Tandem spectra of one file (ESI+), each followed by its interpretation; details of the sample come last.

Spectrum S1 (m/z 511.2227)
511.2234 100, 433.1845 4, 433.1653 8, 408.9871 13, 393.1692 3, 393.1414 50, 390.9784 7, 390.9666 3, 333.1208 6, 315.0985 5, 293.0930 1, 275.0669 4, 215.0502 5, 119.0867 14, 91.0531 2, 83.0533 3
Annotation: Tentative composition C29H36O6P+. Another ion of the same compound would help confirm this. Confidence 0.58. RT = 62 s.
Peaks: 511.2234 C29H36O6P+ (precursor); 315.0985 C14H20O6P+ (loss of C15H16); 275.0669 C11H16O6P+; 119.0867 C9H11+

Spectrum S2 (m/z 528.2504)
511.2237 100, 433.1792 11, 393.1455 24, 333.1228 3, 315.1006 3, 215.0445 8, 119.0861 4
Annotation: Tentative composition C29H39NO6P+. This scan alone may not settle the call. Confidence 0.72. RT = 63 s.
Peaks: 511.2237 C29H36O6P+ (loss of NH3); 433.1792 C23H30O6P+ (loss of C6H9N); 393.1455 C20H26O6P+ (loss of C9H13N); 119.0861 C9H11+

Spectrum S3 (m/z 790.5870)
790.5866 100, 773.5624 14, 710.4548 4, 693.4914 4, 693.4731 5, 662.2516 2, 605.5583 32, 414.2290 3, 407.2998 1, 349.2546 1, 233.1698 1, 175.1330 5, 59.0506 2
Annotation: Tentative composition C39H84NO14+. This scan alone may not settle the call. RT = 63 s

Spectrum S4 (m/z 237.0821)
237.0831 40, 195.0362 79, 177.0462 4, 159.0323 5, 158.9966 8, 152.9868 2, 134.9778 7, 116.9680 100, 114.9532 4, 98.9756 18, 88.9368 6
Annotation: Likely calcium adduct ion: CaC8H21O3S+. Confidence 0.93. RT = 63 s

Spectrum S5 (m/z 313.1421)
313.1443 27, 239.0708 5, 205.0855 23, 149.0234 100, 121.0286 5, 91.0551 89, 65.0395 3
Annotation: Likely Benzyl butyl phthalate, CCCCOC(=O)c1ccccc1C(=O)OCc1ccccc1 or a close isomer (C19H20O4, [M+H]+). Class: Benzene and substituted derivatives. Confidence 0.81. RT = 64 s.
Chance of each structure for C19H20O4 [M+H]+: Benzyl butyl phthalate, CCCCOC(=O)c1ccccc1C(=O)OCc1ccccc1 45%; something else 55%
Peaks: 313.1443 C19H21O4+ (precursor); 239.0708 C15H11O3+ (loss of C4H10O); 205.0855 C12H13O3+ (loss of C7H8O); 149.0234 C8H5O3+ (loss of C11H16O); 121.0286 C7H5O2+ (loss of C12H16O2); 91.0551 C7H7+

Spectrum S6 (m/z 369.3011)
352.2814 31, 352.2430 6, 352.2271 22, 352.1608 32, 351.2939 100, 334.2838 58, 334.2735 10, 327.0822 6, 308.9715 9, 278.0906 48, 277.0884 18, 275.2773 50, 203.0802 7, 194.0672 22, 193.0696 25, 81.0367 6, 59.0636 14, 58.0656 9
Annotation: Neutral losses: H2O to 351.2939. Low-mass fragments fit 58.0656 C3H8N+. Formula: undetermined. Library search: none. RT = 65 s

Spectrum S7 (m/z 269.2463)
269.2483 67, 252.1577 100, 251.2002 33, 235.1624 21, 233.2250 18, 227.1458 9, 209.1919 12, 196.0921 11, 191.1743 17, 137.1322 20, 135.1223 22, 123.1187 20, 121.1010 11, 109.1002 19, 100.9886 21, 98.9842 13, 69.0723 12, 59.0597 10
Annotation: Tentative composition C17H33O2+. Some main peaks are unassigned, so the spectrum may be mixed. RT = 66 s

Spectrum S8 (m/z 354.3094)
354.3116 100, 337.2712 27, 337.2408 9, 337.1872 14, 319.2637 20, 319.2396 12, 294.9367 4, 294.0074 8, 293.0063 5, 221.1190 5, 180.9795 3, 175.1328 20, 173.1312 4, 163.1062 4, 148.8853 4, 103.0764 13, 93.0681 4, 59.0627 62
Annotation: Tentative composition C23H41NNa+. Another ion of the same compound would help confirm this. RT = 67 s

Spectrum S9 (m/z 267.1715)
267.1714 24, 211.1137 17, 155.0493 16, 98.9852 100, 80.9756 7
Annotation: Tentatively Tributyl phosphate, CCCCOP(=O)(OCCCC)OCCCC (C12H27O4P, [M+H]+). Class: Organic phosphoric acids and derivatives. This scan alone may not settle the call. Confidence 0.68. RT = 68 s.
Chance of each structure for C12H27O4P [M+H]+: Tributyl phosphate, CCCCOP(=O)(OCCCC)OCCCC 68%; Triisobutyl phosphate, CC(C)COP(=O)(OCC(C)C)OCC(C)C 5%; something else 27%
Peaks: 267.1714 C12H28O4P+ (precursor); 98.9852 H4O4P+ (loss of C12H24)

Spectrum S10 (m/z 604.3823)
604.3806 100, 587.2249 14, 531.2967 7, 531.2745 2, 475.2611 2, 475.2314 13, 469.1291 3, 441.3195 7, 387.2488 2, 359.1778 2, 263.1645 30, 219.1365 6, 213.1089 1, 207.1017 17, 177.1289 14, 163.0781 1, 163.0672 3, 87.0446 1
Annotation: Tentatively Cc1cc(CCC(=O)OCCOCCOCCOC(=O)CCc2cc(C)c(O)c(C(C)(C)C)c2)cc(C(C)(C)C)c1O (C34H50O8, [M+NH4]+). Class: Benzene and substituted derivatives. This scan alone may not settle the call. Confidence 0.60. RT = 70 s.
Chance of each structure for C34H50O8 [M+NH4]+: Cc1cc(CCC(=O)OCCOCCOCCOC(=O)CCc2cc(C)c(O)c(C(C)(C)C)c2)cc(C(C)(C)C)c1O 60%; Cc1cc(O)c(C(C)(C)C)cc1CCC(=O)OCCOCCOCCOC(=O)CCc1cc(C(C)(C)C)c(O)cc1C 5%; Cc1cc(CCC(=O)OCCOCCOCCOC(=O)CCc2cc(C)c(O)c(CC(C)C)c2)cc(CC(C)C)c1O 3%; something else 32%
Peaks: 604.3806 C34H54NO8+ (precursor); 531.2967 C30H43O8+ (loss of C4H11N); 475.2314 C26H35O8+ (loss of C8H19N); 441.3195 C25H45O6+ (loss of C9H9NO2); 263.1645 C16H23O3+; 207.1017 C12H15O3+; 87.0446 C4H7O2+

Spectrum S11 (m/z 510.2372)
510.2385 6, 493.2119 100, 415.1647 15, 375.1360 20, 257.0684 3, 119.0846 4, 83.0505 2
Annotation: Neutral losses: NH3 to 493.2119. Ranked ion formulas (unconfirmed): C31H32N3O4+ (90% of fragment height); C26H37N3NaO4S+ (90% of fragment height). If C31H32N3O4+: peaks explained: 493.2119 C31H29N2O4+, 415.1647 C25H23N2O4+, 119.0846 C9H11+. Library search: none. RT = 73 s

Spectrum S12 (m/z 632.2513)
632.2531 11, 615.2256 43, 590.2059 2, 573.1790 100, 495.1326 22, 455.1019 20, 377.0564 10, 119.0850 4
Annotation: Neutral losses: NH3 to 615.2256, C3H9N to 573.1790. Ranked ion formulas (unconfirmed): C28H42NO15+ (100% of fragment height); C41H34N3O4+ (97% of fragment height). Top candidate: [M+NH4]+ of C28H38O15. If C28H42NO15+: main product ions: 615.2256 C28H39O15+, 573.1790 C25H33O15+, 495.1326 C19H27O15+, 455.1019 C16H23O15+, 377.0564 C10H17O15+. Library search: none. RT = 73 s

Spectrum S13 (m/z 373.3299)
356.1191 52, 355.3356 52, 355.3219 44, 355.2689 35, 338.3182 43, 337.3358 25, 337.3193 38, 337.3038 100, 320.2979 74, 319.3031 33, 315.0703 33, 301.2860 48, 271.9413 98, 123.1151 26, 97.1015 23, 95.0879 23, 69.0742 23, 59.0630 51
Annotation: Tentative composition C22H45O4+. RT = 74 s

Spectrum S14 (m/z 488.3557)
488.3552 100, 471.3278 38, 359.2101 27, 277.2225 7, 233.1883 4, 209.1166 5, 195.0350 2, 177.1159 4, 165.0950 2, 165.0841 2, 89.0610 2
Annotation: Composition C26H50NO7+; not identified further. This scan alone may not settle the call. RT = 75 s

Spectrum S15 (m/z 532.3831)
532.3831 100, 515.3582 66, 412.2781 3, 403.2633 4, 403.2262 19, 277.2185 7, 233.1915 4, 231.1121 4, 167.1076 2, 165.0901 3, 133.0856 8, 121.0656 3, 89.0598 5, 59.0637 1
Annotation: Likely CC(C)(C)CC(C)(C)c1ccc(OCCOCCOCCOCCOCCOCCOCCO)cc1 (C28H50O8, [M+NH4]+). Class: Benzene and substituted derivatives. Confidence 0.71. RT = 75 s.
Chance of each structure for C28H50O8 [M+NH4]+: CC(C)(C)CC(C)(C)c1ccc(OCCOCCOCCOCCOCCOCCOCCO)cc1 71%; CCCCCC(C)(C)c1ccc(OCCOCCOCCOCCOCCOCCOCCO)cc1 3%; something else 26%
Peaks: 532.3831 C28H54NO8+ (precursor); 515.3582 C28H51O8+ (loss of NH3); 277.2185 C18H29O2+ (piece *CCOCCOc1ccc(C(C)(C)CC(C)(C)C)cc1); 233.1915 C16H25O+ (piece *CCOc1ccc(C(C)(C)CC(C)(C)C)cc1); 165.0901 C10H13O2+; 121.0656 C8H9O+

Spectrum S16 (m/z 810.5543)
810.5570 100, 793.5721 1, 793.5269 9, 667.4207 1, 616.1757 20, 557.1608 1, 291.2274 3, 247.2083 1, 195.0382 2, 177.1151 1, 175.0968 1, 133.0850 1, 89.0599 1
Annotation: Likely formula C41H76O14 ([M+NH4]+, ion C41H80NO14+). RT = 76 s

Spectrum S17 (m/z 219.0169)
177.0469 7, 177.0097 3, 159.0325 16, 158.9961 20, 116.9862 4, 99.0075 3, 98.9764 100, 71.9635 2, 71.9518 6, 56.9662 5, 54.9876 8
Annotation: Likely metal adduct ion. Confidence 0.66. RT = 76 s

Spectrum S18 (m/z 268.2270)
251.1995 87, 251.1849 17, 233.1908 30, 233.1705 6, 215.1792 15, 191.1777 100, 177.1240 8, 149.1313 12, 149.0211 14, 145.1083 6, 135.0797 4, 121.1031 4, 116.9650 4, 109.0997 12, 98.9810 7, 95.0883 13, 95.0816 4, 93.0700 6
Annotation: Tentative composition C16H30NO2+. This scan alone may not settle the call. RT = 76 s

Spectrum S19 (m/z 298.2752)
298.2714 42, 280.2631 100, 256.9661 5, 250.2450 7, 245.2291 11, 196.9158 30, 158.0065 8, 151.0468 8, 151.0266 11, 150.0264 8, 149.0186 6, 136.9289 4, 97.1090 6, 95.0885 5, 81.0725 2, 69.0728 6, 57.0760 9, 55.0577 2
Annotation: Tentative composition C18H36NO2+. This scan alone may not settle the call. Confidence 0.68. RT = 77 s.
Peaks: 298.2714 C18H36NO2+ (precursor); 280.2631 C18H34NO+ (loss of H2O)

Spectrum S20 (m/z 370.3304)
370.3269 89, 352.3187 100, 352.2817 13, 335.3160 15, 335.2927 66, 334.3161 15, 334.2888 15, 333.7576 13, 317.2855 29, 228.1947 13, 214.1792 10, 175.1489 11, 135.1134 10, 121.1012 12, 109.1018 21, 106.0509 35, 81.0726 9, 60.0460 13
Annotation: Low-mass fragments fit 121.1012 C9H13+, 109.1018 C8H13+, 106.0509 C3H8NO3+. Formula: undetermined. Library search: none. RT = 77 s

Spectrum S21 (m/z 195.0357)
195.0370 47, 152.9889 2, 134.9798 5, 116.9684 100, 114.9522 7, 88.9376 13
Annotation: Likely inorganic or metal-containing ion. Confidence 0.80. RT = 79 s

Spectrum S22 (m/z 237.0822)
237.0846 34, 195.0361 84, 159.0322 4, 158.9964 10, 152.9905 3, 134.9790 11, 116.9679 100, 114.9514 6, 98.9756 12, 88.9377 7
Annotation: Likely calcium adduct ion: CaC8H21O3S+. Confidence 0.93. RT = 84 s

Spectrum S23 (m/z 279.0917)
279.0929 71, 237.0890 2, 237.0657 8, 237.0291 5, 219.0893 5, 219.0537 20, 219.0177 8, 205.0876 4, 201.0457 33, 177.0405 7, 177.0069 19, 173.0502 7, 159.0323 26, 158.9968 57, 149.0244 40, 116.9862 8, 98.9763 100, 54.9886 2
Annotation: Composition C18H16OP+; not identified further. Some main peaks are unassigned, so the spectrum may be mixed. RT = 84 s

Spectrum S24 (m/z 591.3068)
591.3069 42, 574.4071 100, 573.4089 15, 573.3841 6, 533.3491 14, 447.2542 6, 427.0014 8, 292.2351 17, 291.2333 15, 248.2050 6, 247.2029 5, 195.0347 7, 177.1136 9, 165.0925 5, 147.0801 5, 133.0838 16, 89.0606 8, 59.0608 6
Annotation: Tentative composition C30H49NaO8P+. Another ion of the same compound would help confirm this. RT = 86 s

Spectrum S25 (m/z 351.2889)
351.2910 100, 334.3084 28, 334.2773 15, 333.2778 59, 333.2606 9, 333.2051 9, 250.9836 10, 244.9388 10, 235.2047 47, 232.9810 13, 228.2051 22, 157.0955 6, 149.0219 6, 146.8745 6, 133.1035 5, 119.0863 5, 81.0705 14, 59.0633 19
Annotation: Likely formula C22H38O3 ([M+H]+, ion C22H39O3+). RT = 86 s

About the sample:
Organism or sample type: Mus musculus
Sample: health: diabetic; method: positive ion mode; genotype: db/db diabetic; material: Sciatic Nerve
Project: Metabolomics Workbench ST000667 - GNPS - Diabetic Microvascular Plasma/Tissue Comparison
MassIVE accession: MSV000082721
